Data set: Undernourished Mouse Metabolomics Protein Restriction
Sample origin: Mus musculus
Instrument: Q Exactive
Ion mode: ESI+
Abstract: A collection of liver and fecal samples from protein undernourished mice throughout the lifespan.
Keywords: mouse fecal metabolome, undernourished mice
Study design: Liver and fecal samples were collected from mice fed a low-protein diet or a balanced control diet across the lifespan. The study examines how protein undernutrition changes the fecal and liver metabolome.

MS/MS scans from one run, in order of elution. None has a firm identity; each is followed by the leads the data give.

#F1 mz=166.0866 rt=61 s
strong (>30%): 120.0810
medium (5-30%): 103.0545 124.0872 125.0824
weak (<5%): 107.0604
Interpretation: Likely Phenylalanine, NC(Cc1ccccc1)C(=O)O (C9H11NO2, [M+H]+). Class: Carboxylic acids and derivatives.
Annotated peaks: 103.0545 C8H7+ (CH5NO2 lost); 120.0810 C8H10N+ phenylalanine immonium
Chance of each structure for C9H11NO2 [M+H]+: Phenylalanine, NC(Cc1ccccc1)C(=O)O, p=87%; something else, p=13%

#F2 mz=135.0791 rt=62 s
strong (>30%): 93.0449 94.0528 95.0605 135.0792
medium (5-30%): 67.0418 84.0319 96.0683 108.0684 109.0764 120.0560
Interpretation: Losses from the precursor: HCN to 108.0684. Low-mass fragments fit 120.0560 C6H6N3+, 95.0605 C5H7N2+, 93.0449 C5H5N2+.

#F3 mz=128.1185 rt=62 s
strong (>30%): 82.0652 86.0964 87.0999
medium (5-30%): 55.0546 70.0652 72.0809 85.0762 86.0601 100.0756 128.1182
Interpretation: Tentative composition C6H14N3+.
Annotated peaks: 55.0546 C4H7+ (C2H7N3 lost); 70.0652 C4H8N+ (C2H6N2 lost); 72.0809 C4H10N+ (C2H4N2 lost); 82.0652 C5H8N+ (CH6N2 lost); 85.0762 C4H9N2+ (C2H5N lost); 86.0964 C5H12N+ (CH2N2 lost); 128.1182 C6H14N3+ precursor

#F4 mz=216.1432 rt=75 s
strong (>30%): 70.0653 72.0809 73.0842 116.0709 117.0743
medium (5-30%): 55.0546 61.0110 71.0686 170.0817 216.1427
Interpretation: Likely Valylproline, CC(C)C(N)C(=O)N1CCCC1C(=O)O or a close isomer (C10H18N2O3, [M+H]+). Class: Carboxylic acids and derivatives. What was isolated is the M+1 isotope of that ion.

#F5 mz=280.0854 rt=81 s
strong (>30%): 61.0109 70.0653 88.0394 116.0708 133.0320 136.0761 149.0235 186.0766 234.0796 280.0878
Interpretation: Ion C10H18NO6S+, likely [M+H]+ of C10H17NO6S; structure open. Class: Carboxylic acids and derivatives.
Annotated peaks: 61.0109 C2H5S+; 70.0653 C4H8N+; 88.0394 C3H6NO2+; 116.0708 C5H10NO2+; 133.0320 C5H9O2S+; 136.0761 C8H10NO+; 149.0235 C8H5O3+; 186.0766 C8H12NO4+ (C2H6O2S lost); 234.0796 C9H16NO4S+ (CH2O2 lost); 280.0878 C10H18NO6S+ precursor

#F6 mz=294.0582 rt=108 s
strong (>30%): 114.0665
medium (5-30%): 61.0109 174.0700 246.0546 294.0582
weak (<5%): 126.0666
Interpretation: Ranked ion formulas (unconfirmed): C9H16N3O4S2+, score 0.48. Low-mass fragments fit 114.0665 C4H8N3O+.

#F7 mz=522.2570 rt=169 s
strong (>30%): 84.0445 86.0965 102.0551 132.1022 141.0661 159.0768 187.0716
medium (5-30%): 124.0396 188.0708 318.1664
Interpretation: Likely Ser-phe, NC(CO)C(=O)NC(Cc1ccccc1)C(=O)O or a close isomer (C12H16N2O4, [2M+NH4]+). Another ion of the same compound would help confirm this.
Annotated peaks: 84.0445 C4H6NO+; 86.0965 C5H12N+; 102.0551 C4H8NO2+; 124.0396 C6H6NO2+; 132.1022 C6H14NO2+; 141.0661 C6H9N2O2+; 159.0768 C6H11N2O3+; 187.0716 C7H11N2O4+; 188.0708 C11H10NO2+; 318.1664 C13H24N3O6+

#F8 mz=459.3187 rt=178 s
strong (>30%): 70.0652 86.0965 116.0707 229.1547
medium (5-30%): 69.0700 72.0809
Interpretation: Tentative composition C22H43N4O6+. This spectrum alone may not be enough to confirm it.
Annotated peaks: 69.0700 C5H9+; 70.0652 C4H8N+; 72.0809 C4H10N+; 86.0965 C5H12N+; 116.0707 C5H10NO2+; 229.1547 C11H21N2O3+

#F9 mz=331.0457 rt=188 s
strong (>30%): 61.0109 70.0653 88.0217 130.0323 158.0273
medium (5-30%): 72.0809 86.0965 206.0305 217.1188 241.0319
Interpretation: Ion C9H19N2O5S3+, likely [M+H]+ of C9H18N2O5S3; structure open. Class: Carboxylic acids and derivatives.
Annotated peaks: 61.0109 C2H5S+; 70.0653 C4H8N+; 72.0809 C4H10N+; 86.0965 C5H12N+; 88.0217 C3H6NS+; 130.0323 C5H8NOS+; 158.0273 C6H8NO2S+; 206.0305 C7H12NO2S2+; 241.0319 C6H13N2O4S2+ (C3H6OS lost)
Chance of each structure for C9H18N2O5S3 [M+H]+: CSCSCC(NC(C)=O)C(=O)NCCS(=O)(=O)O, p=50%; something else, p=50%

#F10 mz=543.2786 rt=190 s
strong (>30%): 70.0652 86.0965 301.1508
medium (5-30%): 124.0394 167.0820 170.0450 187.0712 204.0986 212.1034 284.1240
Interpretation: Ion C23H39N6O9+, likely [M+H]+ of C23H38N6O9; structure open.
Annotated peaks: 70.0652 C4H8N+; 86.0965 C5H12N+; 124.0394 C6H6NO2+; 167.0820 C8H11N2O2+; 170.0450 C7H8NO4+; 187.0712 C7H11N2O4+; 204.0986 C7H14N3O4+; 212.1034 C9H14N3O3+; 284.1240 C12H18N3O5+

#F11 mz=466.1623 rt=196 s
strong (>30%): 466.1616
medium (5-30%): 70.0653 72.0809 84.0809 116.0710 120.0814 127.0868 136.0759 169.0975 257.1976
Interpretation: Ranked ion formulas (unconfirmed): C19H29N3NaO7S+, score 0.24. Low-mass fragments fit 169.0975 C8H13N2O2+, 136.0759 C8H10NO+, 127.0868 C6H11N2O+, 120.0814 C8H10N+, 116.0710 C5H10NO2+, 84.0809 C5H10N+, 72.0809 C4H10N+, 70.0653 C4H8N+.

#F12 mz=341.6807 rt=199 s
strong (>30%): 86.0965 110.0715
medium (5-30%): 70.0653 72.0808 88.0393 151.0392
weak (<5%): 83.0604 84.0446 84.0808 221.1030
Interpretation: Low-mass fragments fit 110.0715 C5H8N3+, 88.0393 C3H6NO2+, 86.0965 C5H12N+, 72.0808 C4H10N+, 70.0653 C4H8N+.

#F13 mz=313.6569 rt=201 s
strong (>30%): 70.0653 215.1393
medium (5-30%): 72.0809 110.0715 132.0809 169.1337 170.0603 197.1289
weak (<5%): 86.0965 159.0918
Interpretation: Low-mass fragments fit 110.0715 C5H8N3+, 72.0809 C4H10N+, 70.0653 C4H8N+.

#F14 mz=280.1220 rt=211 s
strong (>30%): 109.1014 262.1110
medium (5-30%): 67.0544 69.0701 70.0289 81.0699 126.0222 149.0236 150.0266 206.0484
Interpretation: Ion C11H22NO5S+, likely [M+H]+ of C11H21NO5S; structure open.
Annotated peaks: 67.0544 C5H7+; 69.0701 C5H9+; 70.0289 C3H4NO+; 81.0699 C6H9+; 109.1014 C8H13+; 126.0222 C2H8NO3S+; 149.0236 C8H5O3+; 206.0484 C7H12NO4S+ (C4H10O lost); 262.1110 C11H20NO4S+ (H2O lost)

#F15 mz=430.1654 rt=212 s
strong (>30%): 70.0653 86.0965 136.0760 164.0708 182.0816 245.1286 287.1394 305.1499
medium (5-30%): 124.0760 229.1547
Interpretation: Ranked ion formulas (unconfirmed): C18H28N3O7S+, score 0.60. Top candidate: [M+H]+ of C18H27N3O7S. Assuming C18H28N3O7S+: main product ions: 305.1499 C16H21N2O4+, 287.1394 C16H19N2O3+, 245.1286 C14H17N2O2+, 229.1547 C11H21N2O3+, 182.0816 C9H12NO3+, 164.0708 C9H10NO2+, 136.0760 C8H10NO+, 124.0760 C7H10NO+, 86.0965 C5H12N+, 70.0653 C4H8N+.

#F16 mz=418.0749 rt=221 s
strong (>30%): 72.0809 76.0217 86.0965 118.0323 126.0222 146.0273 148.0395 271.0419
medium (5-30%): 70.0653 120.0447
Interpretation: Tentative composition C15H20N3O7S2+.
Annotated peaks: 70.0653 C4H8N+; 72.0809 C4H10N+; 76.0217 C2H6NS+; 86.0965 C5H12N+; 118.0323 C4H8NOS+; 120.0447 C7H6NO+; 126.0222 C2H8NO3S+; 146.0273 C5H8NO2S+; 148.0395 C8H6NO2+; 271.0419 C7H15N2O5S2+

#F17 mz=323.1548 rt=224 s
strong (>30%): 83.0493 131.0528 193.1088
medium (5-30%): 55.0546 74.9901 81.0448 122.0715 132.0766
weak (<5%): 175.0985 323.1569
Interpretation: Ranked ion formulas (unconfirmed): C15H23N4O2S+, score 0.26. Low-mass fragments fit 122.0715 C6H8N3+, 83.0493 C5H7O+, 81.0448 C4H5N2+, 55.0546 C4H7+.

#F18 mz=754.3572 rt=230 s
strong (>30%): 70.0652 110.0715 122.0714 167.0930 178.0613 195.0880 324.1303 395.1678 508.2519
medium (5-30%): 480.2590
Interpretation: Ranked ion formulas (unconfirmed): C27H56N5O19+, score 0.15. Low-mass fragments fit 167.0930 C7H11N4O+, 122.0714 C6H8N3+, 110.0715 C5H8N3+, 70.0652 C4H8N+.

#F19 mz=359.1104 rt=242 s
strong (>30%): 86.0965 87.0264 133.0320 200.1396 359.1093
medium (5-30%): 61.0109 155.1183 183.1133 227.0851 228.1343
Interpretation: Low-mass fragments fit 155.1183 C8H15N2O+, 86.0965 C5H12N+.

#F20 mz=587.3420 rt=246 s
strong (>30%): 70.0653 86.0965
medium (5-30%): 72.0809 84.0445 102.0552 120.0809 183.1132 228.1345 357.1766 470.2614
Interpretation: Ion C26H47N6O9+, likely [M+H]+ of C26H46N6O9; structure open. Class: Carboxylic acids and derivatives.
Annotated peaks: 70.0653 C4H8N+; 72.0809 C4H10N+; 84.0445 C4H6NO+; 86.0965 C5H12N+; 102.0552 C4H8NO2+; 120.0809 C8H10N+; 183.1132 C9H15N2O2+; 228.1345 C10H18N3O3+; 357.1766 C15H25N4O6+; 470.2614 C21H36N5O7+

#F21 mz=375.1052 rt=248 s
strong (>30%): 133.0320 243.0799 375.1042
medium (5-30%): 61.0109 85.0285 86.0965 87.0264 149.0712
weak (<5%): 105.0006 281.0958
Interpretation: Ranked ion formulas (unconfirmed): C15H23N2O5S2+, score 0.63. Top candidate: [M+H]+ of C15H22N2O5S2. Assuming C15H23N2O5S2+: fragments: 281.0958 C13H17N2O3S+, 243.0799 C10H15N2O3S+, 149.0712 C8H9N2O+, 133.0320 C5H9O2S+, 105.0006 C3H5O2S+, 87.0264 C4H7S+, 86.0965 C5H12N+, 85.0285 C4H5O2+, 61.0109 C2H5S+.

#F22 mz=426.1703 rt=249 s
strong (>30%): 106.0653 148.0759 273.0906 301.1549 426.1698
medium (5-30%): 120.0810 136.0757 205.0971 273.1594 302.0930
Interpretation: Ranked ion formulas (unconfirmed): C19H28N3O6S+, score 0.74. Top candidate: [M+H]+ of C19H27N3O6S. Assuming C19H28N3O6S+: fragments: 301.1549 C17H21N2O3+, 273.1594 C16H21N2O2+, 273.0906 C11H17N2O4S+, 205.0971 C11H13N2O2+, 148.0759 C9H10NO+, 136.0757 C8H10NO+, 120.0810 C8H10N+, 106.0653 C7H8N+.

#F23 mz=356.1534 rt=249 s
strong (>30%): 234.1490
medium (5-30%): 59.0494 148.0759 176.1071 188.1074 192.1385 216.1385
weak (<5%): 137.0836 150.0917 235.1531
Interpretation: Ranked ion formulas (unconfirmed): C17H26NO5S+, score 0.90. Top candidate: [M+H]+ of C17H25NO5S. Assuming C17H26NO5S+: fragments: 234.1490 C14H20NO2+, 216.1385 C14H18NO+, 192.1385 C12H18NO+, 188.1074 C12H14NO+, 176.1071 C11H14NO+, 150.0917 C9H12NO+, 148.0759 C9H10NO+, 59.0494 C3H7O+.

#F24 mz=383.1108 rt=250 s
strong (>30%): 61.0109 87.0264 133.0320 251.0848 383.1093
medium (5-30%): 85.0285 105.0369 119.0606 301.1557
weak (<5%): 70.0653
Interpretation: Tentative composition C19H20NaO7+. Another ion of the same compound would help confirm this. Much of the strong signal is not assigned to this ion.

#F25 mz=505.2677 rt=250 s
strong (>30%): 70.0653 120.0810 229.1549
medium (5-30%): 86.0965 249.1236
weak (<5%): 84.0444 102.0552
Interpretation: Tentative composition C25H37N4O7+.
Annotated peaks: 70.0653 C4H8N+; 86.0965 C5H12N+; 102.0552 C4H8NO2+; 120.0810 C8H10N+; 229.1549 C11H21N2O3+; 249.1236 C13H17N2O3+

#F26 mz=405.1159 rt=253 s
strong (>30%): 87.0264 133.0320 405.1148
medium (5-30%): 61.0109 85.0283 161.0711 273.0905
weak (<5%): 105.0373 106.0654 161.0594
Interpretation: Ranked ion formulas (unconfirmed): C16H25N2O6S2+, score 0.71; C19H22ClN4O2S+, score 0.14. Top candidate: [M+H]+ of C16H24N2O6S2. Assuming C16H25N2O6S2+: fragments: 273.0905 C11H17N2O4S+, 161.0711 C9H9N2O+, 161.0594 C10H9O2+, 133.0320 C5H9O2S+, 106.0654 C7H8N+, 105.0373 C4H9OS+, 87.0264 C4H7S+, 85.0283 C4H5O2+, 61.0109 C2H5S+.

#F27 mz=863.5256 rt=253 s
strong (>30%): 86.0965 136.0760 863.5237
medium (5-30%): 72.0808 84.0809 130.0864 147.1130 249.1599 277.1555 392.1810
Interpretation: Low-mass fragments fit 147.1130 C6H15N2O2+, 136.0760 C8H10NO+, 130.0864 C6H12NO2+, 86.0965 C5H12N+, 84.0809 C5H10N+, 72.0808 C4H10N+.

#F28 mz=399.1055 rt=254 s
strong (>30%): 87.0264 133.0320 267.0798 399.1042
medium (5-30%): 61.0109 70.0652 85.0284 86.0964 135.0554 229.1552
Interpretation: Tentative composition C17H23N2O5S2+.
Annotated peaks: 61.0109 C2H5S+; 70.0652 C4H8N+; 85.0284 C4H5O2+; 86.0964 C5H12N+; 87.0264 C4H7S+; 133.0320 C5H9O2S+; 135.0554 C7H7N2O+; 267.0798 C12H15N2O3S+; 399.1042 C17H23N2O5S2+ precursor
Chance of each structure for C17H22N2O5S2 [M+H]+: CCOC(=O)SCCOc1ccc(-c2nc(N)sc2C(=O)C(C)(C)C)o1, p=21%; something else, p=79%

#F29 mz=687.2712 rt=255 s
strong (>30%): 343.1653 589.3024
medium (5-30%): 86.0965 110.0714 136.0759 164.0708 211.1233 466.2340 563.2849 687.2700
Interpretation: Ranked ion formulas (unconfirmed): C33H43N4O10S+, score 0.19. Low-mass fragments fit 136.0759 C8H10NO+, 110.0714 C5H8N3+, 86.0965 C5H12N+.

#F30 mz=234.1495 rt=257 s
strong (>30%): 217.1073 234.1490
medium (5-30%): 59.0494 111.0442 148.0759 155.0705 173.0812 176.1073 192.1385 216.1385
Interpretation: The ion is C14H20NO2+.
Annotated peaks: 59.0494 C3H7O+; 111.0442 C6H7O2+; 148.0759 C9H10NO+ (C5H10O lost); 176.1073 C11H14NO+ (C3H6O lost); 192.1385 C12H18NO+ (C2H2O lost); 216.1385 C14H18NO+ (H2O lost); 234.1490 C14H20NO2+ precursor

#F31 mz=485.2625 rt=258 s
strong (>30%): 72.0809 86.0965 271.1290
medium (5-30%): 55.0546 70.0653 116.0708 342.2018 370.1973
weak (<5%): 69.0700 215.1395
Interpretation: Ranked ion formulas (unconfirmed): C22H37N4O8+, score 0.10. Low-mass fragments fit 116.0708 C5H10NO2+, 86.0965 C5H12N+, 72.0809 C4H10N+, 70.0653 C4H8N+, 55.0546 C4H7+.

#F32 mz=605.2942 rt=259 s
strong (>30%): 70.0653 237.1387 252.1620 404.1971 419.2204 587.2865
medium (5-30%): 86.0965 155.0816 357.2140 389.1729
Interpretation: Low-mass fragments fit 155.0816 C7H11N2O2+, 86.0965 C5H12N+, 70.0653 C4H8N+.

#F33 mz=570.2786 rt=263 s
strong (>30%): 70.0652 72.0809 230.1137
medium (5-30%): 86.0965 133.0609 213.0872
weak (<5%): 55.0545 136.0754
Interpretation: Tentative composition C24H44NO14+. A better scan would help confirm this.

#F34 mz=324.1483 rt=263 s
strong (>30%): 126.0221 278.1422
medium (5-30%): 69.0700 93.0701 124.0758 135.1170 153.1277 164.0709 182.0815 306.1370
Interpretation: Ion C13H26NO6S+, likely [M+H]+ of C13H25NO6S; structure open.
Annotated peaks: 69.0700 C5H9+; 93.0701 C7H9+; 124.0758 C7H10NO+; 126.0221 C2H8NO3S+; 135.1170 C10H15+; 153.1277 C10H17O+; 164.0709 C9H10NO2+; 278.1422 C12H24NO4S+ (CH2O2 lost); 306.1370 C13H24NO5S+ (H2O lost)
Chance of each structure for C13H25NO6S [M+H]+: O=C(O)CCCCCCCCCC(=O)NCCS(=O)(=O)O (in silico), p=14%; something else, p=86%
